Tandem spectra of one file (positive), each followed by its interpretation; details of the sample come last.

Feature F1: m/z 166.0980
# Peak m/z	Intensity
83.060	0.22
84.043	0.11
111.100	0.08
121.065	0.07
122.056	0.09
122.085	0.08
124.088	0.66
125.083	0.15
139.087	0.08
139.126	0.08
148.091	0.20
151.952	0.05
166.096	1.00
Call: Tentative composition C8H12N3O+. This scan alone may not settle the call. It comes off at 541 s.

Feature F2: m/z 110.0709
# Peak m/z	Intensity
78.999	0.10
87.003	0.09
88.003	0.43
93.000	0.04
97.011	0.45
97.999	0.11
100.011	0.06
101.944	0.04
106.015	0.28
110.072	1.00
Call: C5H8N3+; most likely C5H7N3 as [M+H]+. No structure assigned. It comes off at 541 s.

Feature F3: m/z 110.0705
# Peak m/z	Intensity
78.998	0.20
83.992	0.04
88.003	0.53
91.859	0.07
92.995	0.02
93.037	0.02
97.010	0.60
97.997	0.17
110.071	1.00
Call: C5H8N3+; most likely C5H7N3 as [M+H]+. No structure assigned. It comes off at 547 s.

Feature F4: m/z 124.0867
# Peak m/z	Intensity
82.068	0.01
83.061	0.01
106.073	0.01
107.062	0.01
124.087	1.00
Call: Ion formula C6H10N3+; adduct and structure open. It comes off at 547 s.

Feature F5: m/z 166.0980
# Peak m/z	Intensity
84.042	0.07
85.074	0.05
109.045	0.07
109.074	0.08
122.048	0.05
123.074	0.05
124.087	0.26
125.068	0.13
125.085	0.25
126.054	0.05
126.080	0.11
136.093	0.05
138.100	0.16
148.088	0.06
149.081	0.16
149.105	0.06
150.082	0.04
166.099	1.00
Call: Neutral losses: H2O to 148.088, C2H2O to 124.087. It comes off at 548 s.

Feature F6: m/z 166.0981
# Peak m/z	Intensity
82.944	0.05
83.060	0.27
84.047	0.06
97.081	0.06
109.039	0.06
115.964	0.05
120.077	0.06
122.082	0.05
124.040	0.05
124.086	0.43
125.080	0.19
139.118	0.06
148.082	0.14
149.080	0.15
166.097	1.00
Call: Tentative composition C8H12N3O+. This scan alone may not settle the call. It comes off at 550 s.

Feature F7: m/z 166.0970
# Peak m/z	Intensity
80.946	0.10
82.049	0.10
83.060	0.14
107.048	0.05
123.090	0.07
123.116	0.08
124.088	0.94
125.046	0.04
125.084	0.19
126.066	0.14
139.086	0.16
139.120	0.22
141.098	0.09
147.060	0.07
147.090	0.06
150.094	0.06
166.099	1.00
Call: Neutral losses: HCN to 139.086. Small ions: 83.060 C4H7N2+. Ranked ion formulas (unconfirmed): C8H12N3O+ (score 0.39, explains 54%). It comes off at 552 s.

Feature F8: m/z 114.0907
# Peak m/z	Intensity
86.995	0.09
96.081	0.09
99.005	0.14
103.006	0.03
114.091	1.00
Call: Tentative composition C6H12NO+. It comes off at 556 s.

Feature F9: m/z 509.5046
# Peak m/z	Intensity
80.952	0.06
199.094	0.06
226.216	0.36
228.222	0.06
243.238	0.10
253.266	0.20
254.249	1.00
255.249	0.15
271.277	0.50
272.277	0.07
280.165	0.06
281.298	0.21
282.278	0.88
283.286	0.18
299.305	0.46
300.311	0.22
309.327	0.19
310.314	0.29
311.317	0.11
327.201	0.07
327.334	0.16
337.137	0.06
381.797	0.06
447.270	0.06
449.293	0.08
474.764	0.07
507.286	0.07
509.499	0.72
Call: C32H65N2O2+; most likely C32H64N2O2 as [M+H]+. No structure assigned. Class: Fatty Acyls. This scan alone may not settle the call. Confidence 0.89. It comes off at 560 s.
Possible structures for C32H64N2O2 [M+H]+ (probability): N-[2-(tetradecanoylamino)ethyl]hexadecanamide, CCCCCCCCCCCCCCCC(=O)NCCNC(=O)CCCCCCCCCCCCC: 45%; other: 55%
Assigned peaks: 226.216 C14H28NO+; 282.278 C18H36NO+; 299.305 C18H39N2O+; 309.327 C20H41N2+; 327.334 C20H43N2O+; 509.499 precursor

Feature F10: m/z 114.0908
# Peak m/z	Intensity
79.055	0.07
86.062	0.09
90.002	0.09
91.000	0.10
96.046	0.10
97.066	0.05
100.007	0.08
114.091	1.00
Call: Tentative composition C6H12NO+. It comes off at 561 s.

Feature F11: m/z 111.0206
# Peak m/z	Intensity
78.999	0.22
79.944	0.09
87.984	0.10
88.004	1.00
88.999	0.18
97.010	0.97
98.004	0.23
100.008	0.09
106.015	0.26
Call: Ion formula C2H8O3P+; adduct and structure open. This scan alone may not settle the call. Much of the strong signal is not assigned to this ion. It comes off at 563 s.

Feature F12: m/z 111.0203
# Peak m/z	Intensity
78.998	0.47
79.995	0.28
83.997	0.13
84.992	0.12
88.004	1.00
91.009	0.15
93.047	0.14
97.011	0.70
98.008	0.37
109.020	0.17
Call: Tentative composition C2H8O3P+. This scan alone may not settle the call. It comes off at 563 s.

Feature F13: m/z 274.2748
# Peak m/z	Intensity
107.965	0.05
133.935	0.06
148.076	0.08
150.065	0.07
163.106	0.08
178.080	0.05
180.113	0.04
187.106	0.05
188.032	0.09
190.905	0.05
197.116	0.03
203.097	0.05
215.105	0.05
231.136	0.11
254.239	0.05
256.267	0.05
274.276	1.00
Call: Ion formula C16H36NO2+; adduct and structure open. This scan alone may not settle the call. It comes off at 566 s.

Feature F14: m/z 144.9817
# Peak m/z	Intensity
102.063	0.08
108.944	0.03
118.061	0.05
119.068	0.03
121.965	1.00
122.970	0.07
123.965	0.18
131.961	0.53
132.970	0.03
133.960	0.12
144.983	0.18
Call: Likely inorganic or metal-containing ion. Confidence 0.80. It comes off at 567 s.

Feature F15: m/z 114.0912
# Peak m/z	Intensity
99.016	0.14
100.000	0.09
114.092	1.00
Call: Ion formula C6H12NO+; adduct and structure open. This scan alone may not settle the call. It comes off at 567 s.

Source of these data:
Acquired on: maXis
Run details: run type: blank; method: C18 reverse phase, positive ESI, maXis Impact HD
Dataset: HMP cultures full set
